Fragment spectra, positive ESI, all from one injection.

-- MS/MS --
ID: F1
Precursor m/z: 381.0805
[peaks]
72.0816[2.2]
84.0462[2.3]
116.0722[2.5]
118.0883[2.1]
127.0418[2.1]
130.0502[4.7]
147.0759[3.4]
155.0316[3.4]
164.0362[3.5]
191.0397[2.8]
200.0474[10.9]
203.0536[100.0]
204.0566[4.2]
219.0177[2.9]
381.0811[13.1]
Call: Unassigned. RT 0.3 min.

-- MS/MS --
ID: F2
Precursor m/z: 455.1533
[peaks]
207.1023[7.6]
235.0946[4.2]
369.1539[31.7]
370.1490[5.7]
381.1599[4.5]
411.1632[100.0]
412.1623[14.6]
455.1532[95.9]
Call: Losses from the precursor: C3H2O3 to 369.1539. Candidate ion formulas, none certain: C19H28NaO11+ (score 0.35, explains 79%). RT 2.9 min.

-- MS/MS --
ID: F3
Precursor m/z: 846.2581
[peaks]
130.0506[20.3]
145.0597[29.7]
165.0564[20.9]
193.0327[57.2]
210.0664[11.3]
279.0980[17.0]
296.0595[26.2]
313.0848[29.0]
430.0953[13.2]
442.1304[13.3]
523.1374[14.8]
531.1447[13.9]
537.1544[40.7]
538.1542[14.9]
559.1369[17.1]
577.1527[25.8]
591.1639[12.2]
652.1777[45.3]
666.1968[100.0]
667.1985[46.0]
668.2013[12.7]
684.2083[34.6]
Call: Losses from the precursor: C6H10O5 to 684.2083, C6H12O6 to 666.1968. Small ions: 130.0506 C5H8NO3+. RT 3.7 min.

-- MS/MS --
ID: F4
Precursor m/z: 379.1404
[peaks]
91.0546[5.0] [C7H7+]
95.0519[2.1]
119.0498[10.7] [C8H7O+]
137.0608[100.0] [C8H9O2+]
138.0632[10.2]
151.0405[12.2] [C8H7O3+]
165.0529[9.5]
Call: Likely formula C19H22O8 ([M+H]+, ion C19H23O8+). Likely class: Phenols. RT 4.2 min.
Structure candidates for C19H22O8 [M+H]+, most likely first: Oleuropein aglycone, CC=C1C(O)OC=C(C(=O)OC)C1CC(=O)OCCc1ccc(O)c(O)c1 (0.30); 2-(3,4-Dihydroxyphenylethyl)-6-epi-elenaiate, COC(=O)C1=COC(C)C(C=O)C1CC(=O)OCCc1ccc(O)c(O)c1 (0.27); CC=C(C=O)C(CC(=O)OCCc1ccc(O)c(O)c1)C(C=O)C(=O)OC (0.03); something else (0.40)

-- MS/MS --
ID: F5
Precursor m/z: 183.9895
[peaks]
108.0035[28.1] [C6H4S+•]
122.0079[43.1] [C6H4NS+]
123.0109[3.4]
130.0397[6.3]
132.9973[4.4]
138.9686[6.9]
152.0309[3.6]
165.9792[100.0] [C7H4NS2+]
166.9811[8.8]
167.9761[11.7]
Call: Tentatively 2-hydroxysulfanyl-1,3-benzothiazole, OSc1nc2ccccc2s1 (C7H5NOS2, [M+H]+). RT 4.6 min.
Structure candidates for C7H5NOS2 [M+H]+, most likely first: 2-hydroxysulfanyl-1,3-benzothiazole, OSc1nc2ccccc2s1 (0.60); something else (0.40)

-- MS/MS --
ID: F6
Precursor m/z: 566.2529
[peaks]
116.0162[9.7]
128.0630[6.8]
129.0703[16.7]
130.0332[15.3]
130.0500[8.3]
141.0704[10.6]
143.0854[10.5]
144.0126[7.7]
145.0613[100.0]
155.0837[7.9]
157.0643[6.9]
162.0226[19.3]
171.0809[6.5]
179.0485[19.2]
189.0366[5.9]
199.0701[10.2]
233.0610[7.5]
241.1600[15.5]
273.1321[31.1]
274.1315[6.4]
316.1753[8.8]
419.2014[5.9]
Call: Small ions: 145.0613 C5H9N2O3+, 141.0704 C11H9+, 130.0500 C5H8NO3+, 129.0703 C10H9+. RT 5.7 min.

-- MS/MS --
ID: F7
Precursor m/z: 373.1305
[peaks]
300.0515[4.8]
325.0687[9.7]
343.0818[100.0] [C18H15O7+]
344.0878[21.9]
373.1355[10.6] [precursor]
Call: Likely formula C20H20O7 ([M+H]+, ion C20H21O7+). RT 6.0 min.
Structure candidates for C20H20O7 [M+H]+, most likely first: Sinensetin, COc1ccc(-c2cc(=O)c3c(OC)c(OC)c(OC)cc3o2)cc1OC (0.27); something else (0.73)

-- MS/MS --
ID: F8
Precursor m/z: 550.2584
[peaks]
129.0687[12.5]
130.0335[7.6] [C5H8NOS+]
131.0870[9.4] [C10H11+]
141.0687[7.6]
144.0134[8.7] [C5H6NO2S+]
145.0664[11.4] [C10H9O+]
162.0224[53.0]
163.0261[8.6]
179.0497[100.0]
233.0608[23.6]
243.1744[54.2] [C15H21N3+•]
244.1781[11.6]
275.1475[82.9] [C17H23OS+]
276.1517[21.0]
277.1493[8.7]
300.1789[16.4]
308.0939[8.2] [C10H18N3O6S+]
318.1910[16.9] [C19H28NOS+]
319.1941[7.5]
403.2040[41.4] [C25H27N2O3+]
404.2102[10.0]
475.2260[32.1]
Call: Likely formula C27H39N3O7S ([M+H]+, ion C27H40N3O7S+). Likely class: Carboxylic acids and derivatives. RT 6.3 min.

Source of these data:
Source given for the study: food metagenome
MS platform: maXis
Sample metadata: material: fennel; food source: plant; method: C18 reverse phase, positive ESI, maXis Impact HD; extract: ethanol-water (19:1)
Study: GFOP - Food - Italy - Italy plate2
Keywords: food, Italy
